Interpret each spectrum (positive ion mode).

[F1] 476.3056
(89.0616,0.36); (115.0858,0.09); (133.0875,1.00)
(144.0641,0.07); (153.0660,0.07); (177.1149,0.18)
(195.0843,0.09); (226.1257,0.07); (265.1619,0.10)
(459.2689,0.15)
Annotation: Best ion formula, uncertain: C20H46NO11+. Retention 165 s.
Peak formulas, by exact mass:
177.1149 C11H15NO+•

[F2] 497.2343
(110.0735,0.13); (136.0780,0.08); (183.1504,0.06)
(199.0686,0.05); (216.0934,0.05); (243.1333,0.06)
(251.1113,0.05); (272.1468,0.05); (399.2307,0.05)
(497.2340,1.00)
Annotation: Best ion formula, uncertain: C20H42KO11+. This ion alone may not settle the call. Retention 187 s.

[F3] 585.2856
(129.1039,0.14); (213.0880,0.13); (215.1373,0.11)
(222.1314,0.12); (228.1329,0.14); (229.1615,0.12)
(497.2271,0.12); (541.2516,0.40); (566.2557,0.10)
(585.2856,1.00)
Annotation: No confident match or formula. Retention 200 s.

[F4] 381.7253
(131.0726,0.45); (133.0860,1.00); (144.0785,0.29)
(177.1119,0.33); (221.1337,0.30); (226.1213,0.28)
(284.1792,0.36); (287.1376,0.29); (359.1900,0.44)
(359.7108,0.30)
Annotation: By mass alone: 133.0860 C6H13O3+. Often a marker: 133.0860 (polyethylene glycol unit); isomers are possible. Retention 225 s.

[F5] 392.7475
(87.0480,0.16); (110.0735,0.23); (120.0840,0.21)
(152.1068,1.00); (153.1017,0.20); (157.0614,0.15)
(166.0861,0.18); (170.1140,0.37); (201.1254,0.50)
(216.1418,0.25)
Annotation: By mass alone: 153.1017 C8H13N2O+, 152.1068 C9H14NO+. Retention 226 s.

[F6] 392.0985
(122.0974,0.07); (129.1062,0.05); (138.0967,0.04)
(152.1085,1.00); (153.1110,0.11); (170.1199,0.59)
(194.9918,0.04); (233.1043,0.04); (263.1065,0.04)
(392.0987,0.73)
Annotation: Best ion formula, uncertain: C19H22NO4S2+. A better scan would help confirm this. Retention 231 s.

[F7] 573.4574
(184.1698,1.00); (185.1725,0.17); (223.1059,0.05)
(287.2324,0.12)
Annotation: Best ion formula, uncertain: C30H61N4O6+. This ion alone may not settle the call. Retention 242 s.
Peak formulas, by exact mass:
184.1698 C11H22NO+
287.2324 C15H31N2O3+

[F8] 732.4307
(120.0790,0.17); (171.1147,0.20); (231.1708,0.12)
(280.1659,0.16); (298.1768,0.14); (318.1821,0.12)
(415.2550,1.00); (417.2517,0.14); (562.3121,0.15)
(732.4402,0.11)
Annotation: Best ion formula, uncertain: C36H58N7O9+. A better scan would help confirm this. Retention 250 s.
Peak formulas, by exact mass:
231.1708 C11H23N2O3+
280.1659 C14H22N3O3+
415.2550 C19H35N4O6+
562.3121 C29H44N3O8+

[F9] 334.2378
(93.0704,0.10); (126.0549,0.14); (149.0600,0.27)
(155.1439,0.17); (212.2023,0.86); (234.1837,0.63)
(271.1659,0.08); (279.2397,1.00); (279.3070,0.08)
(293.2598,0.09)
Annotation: By mass alone: 126.0549 C6H8NO2+, 93.0704 C7H9+. Retention 289 s.

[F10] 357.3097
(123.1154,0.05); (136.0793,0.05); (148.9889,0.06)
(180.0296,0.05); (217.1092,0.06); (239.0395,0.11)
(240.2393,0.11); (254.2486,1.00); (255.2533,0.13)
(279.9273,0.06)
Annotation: Best ion formula, uncertain: C20H41N2O3+. Retention 346 s.

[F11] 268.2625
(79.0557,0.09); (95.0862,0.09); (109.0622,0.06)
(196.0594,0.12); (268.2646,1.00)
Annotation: Best ion formula, uncertain: C17H34NO+. Retention 364 s.

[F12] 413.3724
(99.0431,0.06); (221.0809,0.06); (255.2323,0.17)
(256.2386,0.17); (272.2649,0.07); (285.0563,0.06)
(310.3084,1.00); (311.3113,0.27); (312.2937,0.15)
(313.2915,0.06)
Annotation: Best ion formula, uncertain: C24H49N2O3+. Retention 426 s.

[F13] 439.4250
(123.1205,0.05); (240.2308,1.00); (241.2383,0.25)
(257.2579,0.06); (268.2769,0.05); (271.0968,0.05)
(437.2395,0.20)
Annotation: C27H55N2O2+; most likely C27H54N2O2 as [M+H]+. No structure assigned. Retention 567 s.

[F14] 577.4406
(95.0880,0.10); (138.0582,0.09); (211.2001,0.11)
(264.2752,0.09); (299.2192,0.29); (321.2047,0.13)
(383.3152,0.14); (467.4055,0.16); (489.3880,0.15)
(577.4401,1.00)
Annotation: Not annotated. Retention 577 s.

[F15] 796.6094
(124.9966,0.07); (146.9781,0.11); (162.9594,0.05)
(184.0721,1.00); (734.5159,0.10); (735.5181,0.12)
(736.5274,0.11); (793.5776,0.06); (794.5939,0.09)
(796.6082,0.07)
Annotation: Best ion formula, uncertain: C46H85NO7P+. The selected precursor is its M+2 isotope peak. Retention 724 s.

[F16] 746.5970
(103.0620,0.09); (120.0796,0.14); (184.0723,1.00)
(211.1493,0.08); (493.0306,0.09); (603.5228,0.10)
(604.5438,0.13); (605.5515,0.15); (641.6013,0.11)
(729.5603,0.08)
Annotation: Not annotated. Retention 810 s.

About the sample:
Organism or sample type: Homo sapiens
Acquired on: maXis
Preparation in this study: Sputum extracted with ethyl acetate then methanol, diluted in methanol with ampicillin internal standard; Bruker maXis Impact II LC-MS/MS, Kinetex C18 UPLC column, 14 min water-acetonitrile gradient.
This injection: material: sputum; method: Bruker maXis Impact II, C18 reversed-phase LC-MS/MS; clinical group: cystic fibrosis; extract: ethyl acetate and methanol
Project: Longitudinal CF Sputum Samples
MassIVE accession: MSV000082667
